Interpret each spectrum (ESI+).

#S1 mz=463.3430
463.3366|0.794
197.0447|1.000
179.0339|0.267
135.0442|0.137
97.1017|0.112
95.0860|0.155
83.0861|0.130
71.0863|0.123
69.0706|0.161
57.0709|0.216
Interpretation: Ranked ion formulas (unconfirmed): C28H47O5+ (score 0.67, explains 88%). If C28H47O5+: fragments: 197.0447 C9H9O5+, 179.0339 C9H7O4+, 135.0442 C8H7O2+, 97.1017 C7H13+, 95.0860 C7H11+, 83.0861 C6H11+, 71.0863 C5H11+, 69.0706 C5H9+, 57.0709 C4H9+. Eluted at 411 s.

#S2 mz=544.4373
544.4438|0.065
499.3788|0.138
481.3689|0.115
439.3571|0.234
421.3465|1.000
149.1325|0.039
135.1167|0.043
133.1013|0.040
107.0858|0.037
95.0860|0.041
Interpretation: Composition C34H58NO4+; not identified further. Much of the strong signal is not assigned to this ion. Eluted at 408 s.

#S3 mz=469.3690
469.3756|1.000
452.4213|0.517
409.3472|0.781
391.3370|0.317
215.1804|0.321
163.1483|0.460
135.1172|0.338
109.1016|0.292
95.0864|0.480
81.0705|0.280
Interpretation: Precursor loses C2H4O2 to 409.3472. Fragments with one fitting formula: 135.1172 C10H15+, 109.1016 C8H13+, 95.0864 C7H11+, 81.0705 C6H9+. Eluted at 408 s.

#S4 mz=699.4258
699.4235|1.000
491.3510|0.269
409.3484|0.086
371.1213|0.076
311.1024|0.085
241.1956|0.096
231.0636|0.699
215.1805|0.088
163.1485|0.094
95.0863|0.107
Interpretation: Fragments with one fitting formula: 95.0863 C7H11+. Ranked ion formulas (unconfirmed): C37H64O10P+ (score 0.12, explains 100%). Eluted at 387 s.

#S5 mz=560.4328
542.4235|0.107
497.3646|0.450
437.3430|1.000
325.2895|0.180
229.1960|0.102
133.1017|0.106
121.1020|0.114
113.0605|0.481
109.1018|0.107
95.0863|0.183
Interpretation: Tentative composition C34H58NO5+. Eluted at 398 s.
Peaks: 95.0863 = C7H11+; 109.1018 = C8H13+; 113.0605 = C6H9O2+; 133.1017 = C10H13+; 229.1960 = C17H25+; 325.2895 = C24H37+; 497.3646 = C32H49O4+ (loss of C2H9NO); 542.4235 = C34H56NO4+ (loss of H2O)

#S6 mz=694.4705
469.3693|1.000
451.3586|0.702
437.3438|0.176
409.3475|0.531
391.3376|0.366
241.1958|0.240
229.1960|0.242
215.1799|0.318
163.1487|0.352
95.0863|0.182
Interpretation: Fragments with one fitting formula: 163.1487 C12H19+, 95.0863 C7H11+. Eluted at 377 s.

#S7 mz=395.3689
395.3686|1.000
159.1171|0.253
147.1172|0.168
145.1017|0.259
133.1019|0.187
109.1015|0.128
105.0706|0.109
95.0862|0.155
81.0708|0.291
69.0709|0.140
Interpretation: C29H47+; most likely C29H50O2 as [M+H-2H2O]+. No structure assigned. Eluted at 385 s.
Peaks: 69.0709 = C5H9+; 81.0708 = C6H9+; 95.0862 = C7H11+; 105.0706 = C8H9+; 109.1015 = C8H13+; 133.1019 = C10H13+; 145.1017 = C11H13+; 147.1172 = C11H15+; 159.1171 = C12H15+; 395.3686 = C29H47+ (precursor)

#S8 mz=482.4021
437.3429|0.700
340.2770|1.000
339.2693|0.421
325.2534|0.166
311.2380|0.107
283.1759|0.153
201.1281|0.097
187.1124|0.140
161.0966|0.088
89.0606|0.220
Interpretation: Tentative composition C25H56NO7+. This scan alone may not settle the call. Much of the strong signal is not assigned to this ion. Eluted at 386 s.

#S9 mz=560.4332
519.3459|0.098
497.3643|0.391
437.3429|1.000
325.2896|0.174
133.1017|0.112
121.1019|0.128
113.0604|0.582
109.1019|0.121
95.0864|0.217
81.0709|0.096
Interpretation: Tentative composition C34H58NO5+. Eluted at 395 s.
Peaks: 81.0709 = C6H9+; 95.0864 = C7H11+; 109.1019 = C8H13+; 113.0604 = C6H9O2+; 133.1017 = C10H13+; 325.2896 = C24H37+; 497.3643 = C32H49O4+ (loss of C2H9NO)

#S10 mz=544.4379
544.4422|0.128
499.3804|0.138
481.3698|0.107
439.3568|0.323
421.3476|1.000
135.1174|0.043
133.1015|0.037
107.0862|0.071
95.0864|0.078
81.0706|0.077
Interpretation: Composition C34H58NO4+; not identified further. Much of the strong signal is not assigned to this ion. Eluted at 399 s.

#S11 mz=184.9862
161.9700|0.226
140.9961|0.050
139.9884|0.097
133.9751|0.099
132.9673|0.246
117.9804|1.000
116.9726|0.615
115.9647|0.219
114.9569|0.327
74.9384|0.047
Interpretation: Reads as inorganic or metal-containing ion. Eluted at 384 s.

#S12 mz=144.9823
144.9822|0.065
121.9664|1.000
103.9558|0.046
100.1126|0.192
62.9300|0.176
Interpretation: Reads as inorganic or metal-containing ion. This scan alone may not settle the call. Eluted at 409 s.

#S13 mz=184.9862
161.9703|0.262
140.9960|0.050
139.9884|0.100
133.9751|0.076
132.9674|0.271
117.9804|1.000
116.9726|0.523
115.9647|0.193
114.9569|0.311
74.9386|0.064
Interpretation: Reads as inorganic or metal-containing ion. Eluted at 397 s.

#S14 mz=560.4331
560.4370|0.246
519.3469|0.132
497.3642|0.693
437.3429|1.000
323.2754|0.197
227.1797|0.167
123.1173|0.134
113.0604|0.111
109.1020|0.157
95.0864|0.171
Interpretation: C34H58NO5+; most likely C34H54O5 as [M+NH4]+. No structure assigned. Eluted at 387 s.
Peaks: 95.0864 = C7H11+; 109.1020 = C8H13+; 113.0604 = C6H9O2+; 123.1173 = C9H15+; 227.1797 = C17H23+; 323.2754 = C24H35+; 497.3642 = C32H49O4+ (loss of C2H9NO); 560.4370 = C34H58NO5+ (precursor)

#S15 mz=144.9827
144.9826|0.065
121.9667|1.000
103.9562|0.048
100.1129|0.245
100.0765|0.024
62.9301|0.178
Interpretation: Reads as inorganic or metal-containing ion. This scan alone may not settle the call. Eluted at 406 s.

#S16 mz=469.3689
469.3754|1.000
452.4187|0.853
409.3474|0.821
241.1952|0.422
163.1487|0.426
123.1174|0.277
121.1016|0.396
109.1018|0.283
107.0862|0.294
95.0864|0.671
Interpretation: Precursor loses C2H4O2 to 409.3474. Fragments with one fitting formula: 163.1487 C12H19+, 123.1174 C9H15+, 109.1018 C8H13+, 107.0862 C8H11+, 95.0864 C7H11+. Eluted at 405 s.

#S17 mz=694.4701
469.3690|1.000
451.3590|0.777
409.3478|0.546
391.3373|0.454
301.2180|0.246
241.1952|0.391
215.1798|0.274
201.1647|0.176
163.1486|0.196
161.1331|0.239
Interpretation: Fragments with one fitting formula: 161.1331 C12H17+. Eluted at 374 s.

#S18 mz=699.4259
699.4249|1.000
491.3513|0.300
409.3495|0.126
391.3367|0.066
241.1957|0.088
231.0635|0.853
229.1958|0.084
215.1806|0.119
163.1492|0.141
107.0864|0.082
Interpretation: Fragments with one fitting formula: 163.1492 C12H19+, 107.0864 C8H11+. Ranked ion formulas (unconfirmed): C37H64O10P+ (score 0.09, explains 100%). Eluted at 377 s.

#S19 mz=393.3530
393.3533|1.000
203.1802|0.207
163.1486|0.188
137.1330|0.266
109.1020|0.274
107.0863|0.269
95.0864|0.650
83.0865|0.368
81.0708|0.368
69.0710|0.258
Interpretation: Tentative composition C29H45+. Eluted at 378 s.
Peaks: 69.0710 = C5H9+; 81.0708 = C6H9+; 83.0865 = C6H11+; 95.0864 = C7H11+; 107.0863 = C8H11+; 109.1020 = C8H13+; 137.1330 = C10H17+; 163.1486 = C12H19+; 203.1802 = C15H23+; 393.3533 = C29H45+ (precursor)

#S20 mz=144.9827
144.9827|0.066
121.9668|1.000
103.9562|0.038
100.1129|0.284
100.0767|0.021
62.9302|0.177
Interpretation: Reads as inorganic or metal-containing ion. This scan alone may not settle the call. Eluted at 401 s.

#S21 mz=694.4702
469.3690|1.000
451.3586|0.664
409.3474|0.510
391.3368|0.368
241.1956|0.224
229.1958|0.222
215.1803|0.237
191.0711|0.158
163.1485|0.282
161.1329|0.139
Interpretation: Ranked ion formulas (unconfirmed): C42H64NO7+ (score 0.08, explains 100%). Eluted at 385 s.

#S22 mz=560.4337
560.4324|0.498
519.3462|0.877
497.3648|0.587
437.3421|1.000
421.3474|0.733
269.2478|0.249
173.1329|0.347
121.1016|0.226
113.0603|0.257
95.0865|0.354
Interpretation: C34H58NO5+; most likely C34H54O5 as [M+NH4]+. No structure assigned. This scan alone may not settle the call. Eluted at 403 s.
Peaks: 95.0865 = C7H11+; 113.0603 = C6H9O2+; 173.1329 = C13H17+; 269.2478 = C17H33O2+; 497.3648 = C32H49O4+ (loss of C2H9NO); 560.4324 = C34H58NO5+ (precursor)

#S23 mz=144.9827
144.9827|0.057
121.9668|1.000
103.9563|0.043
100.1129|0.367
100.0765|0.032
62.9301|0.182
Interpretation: Reads as inorganic or metal-containing ion. This scan alone may not settle the call. Eluted at 396 s.

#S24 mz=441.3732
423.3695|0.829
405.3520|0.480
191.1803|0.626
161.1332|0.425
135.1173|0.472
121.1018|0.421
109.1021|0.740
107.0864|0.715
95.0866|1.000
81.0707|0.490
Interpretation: Precursor loses 2 H2O to 405.3520. Fragments with one fitting formula: 161.1332 C12H17+, 135.1173 C10H15+, 109.1021 C8H13+, 107.0864 C8H11+, 95.0866 C7H11+, 81.0707 C6H9+. Eluted at 388 s.

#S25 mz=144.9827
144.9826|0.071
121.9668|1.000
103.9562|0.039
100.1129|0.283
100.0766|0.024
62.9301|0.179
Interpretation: Reads as inorganic or metal-containing ion. This scan alone may not settle the call. Eluted at 404 s.

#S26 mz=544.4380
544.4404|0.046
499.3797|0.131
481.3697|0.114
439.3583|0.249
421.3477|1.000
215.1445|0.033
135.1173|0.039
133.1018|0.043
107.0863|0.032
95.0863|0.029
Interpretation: Composition C34H58NO4+; not identified further. Much of the strong signal is not assigned to this ion. Eluted at 406 s.

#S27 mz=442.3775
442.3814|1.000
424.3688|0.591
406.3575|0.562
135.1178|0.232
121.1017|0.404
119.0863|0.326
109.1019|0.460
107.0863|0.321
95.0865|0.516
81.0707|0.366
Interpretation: C30H49O2+; most likely C30H48O2 as [M+H]+. No structure assigned. The selected precursor is its M+1 isotope peak. Eluted at 380 s.

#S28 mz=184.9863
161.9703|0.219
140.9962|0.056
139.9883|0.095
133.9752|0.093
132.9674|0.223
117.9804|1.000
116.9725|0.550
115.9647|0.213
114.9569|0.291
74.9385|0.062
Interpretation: Reads as inorganic or metal-containing ion. Eluted at 380 s.

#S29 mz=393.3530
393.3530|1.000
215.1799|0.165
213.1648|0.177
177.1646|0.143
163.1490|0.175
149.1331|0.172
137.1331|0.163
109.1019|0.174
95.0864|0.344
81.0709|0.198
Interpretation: Tentative composition C29H45+. Eluted at 380 s.
Peaks: 81.0709 = C6H9+; 95.0864 = C7H11+; 109.1019 = C8H13+; 137.1331 = C10H17+; 149.1331 = C11H17+; 163.1490 = C12H19+; 177.1646 = C13H21+; 213.1648 = C16H21+; 215.1799 = C16H23+; 393.3530 = C29H45+ (precursor)

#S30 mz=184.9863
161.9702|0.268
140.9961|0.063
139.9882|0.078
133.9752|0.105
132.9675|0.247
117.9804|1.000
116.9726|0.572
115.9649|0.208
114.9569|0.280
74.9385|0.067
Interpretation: Reads as inorganic or metal-containing ion. Eluted at 402 s.

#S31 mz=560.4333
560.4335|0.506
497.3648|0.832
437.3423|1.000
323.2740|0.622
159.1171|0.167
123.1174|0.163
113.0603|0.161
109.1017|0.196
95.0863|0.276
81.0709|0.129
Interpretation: C34H58NO5+; most likely C34H54O5 as [M+NH4]+. No structure assigned. Eluted at 381 s.
Peaks: 81.0709 = C6H9+; 95.0863 = C7H11+; 109.1017 = C8H13+; 113.0603 = C6H9O2+; 123.1174 = C9H15+; 159.1171 = C12H15+; 323.2740 = C24H35+; 497.3648 = C32H49O4+ (loss of C2H9NO); 560.4335 = C34H58NO5+ (precursor)

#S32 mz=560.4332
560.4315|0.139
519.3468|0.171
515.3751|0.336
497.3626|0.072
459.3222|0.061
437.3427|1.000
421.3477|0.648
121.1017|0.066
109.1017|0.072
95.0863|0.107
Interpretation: Composition C34H58NO5+; not identified further. This scan alone may not settle the call. Much of the strong signal is not assigned to this ion. Eluted at 400 s.

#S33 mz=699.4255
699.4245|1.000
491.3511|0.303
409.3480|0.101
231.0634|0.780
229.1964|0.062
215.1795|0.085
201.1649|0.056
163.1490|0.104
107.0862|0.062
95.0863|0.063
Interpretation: Fragments with one fitting formula: 163.1490 C12H19+, 107.0862 C8H11+, 95.0863 C7H11+. Ranked ion formulas (unconfirmed): C37H64O10P+ (score 0.11, explains 100%). Eluted at 385 s.

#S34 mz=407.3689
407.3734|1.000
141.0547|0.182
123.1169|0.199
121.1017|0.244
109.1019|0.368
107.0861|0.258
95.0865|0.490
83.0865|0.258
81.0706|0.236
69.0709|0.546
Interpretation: Ranked ion formulas (unconfirmed): C30H47+ (score 0.64, explains 95%). If C30H47+: assigned ions: 123.1169 C9H15+, 109.1019 C8H13+, 107.0861 C8H11+, 95.0865 C7H11+, 83.0865 C6H11+, 81.0706 C6H9+, 69.0709 C5H9+. Eluted at 381 s.

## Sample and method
Sample origin: Tabernaemontana crassa
Acquired on: Q Exactive
Extract: ethyl acetate (100%)
Material: leaves
Method: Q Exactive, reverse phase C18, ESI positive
Project: sdiv ecometabolomics toydataset
Keywords: ecometabolomics
MassIVE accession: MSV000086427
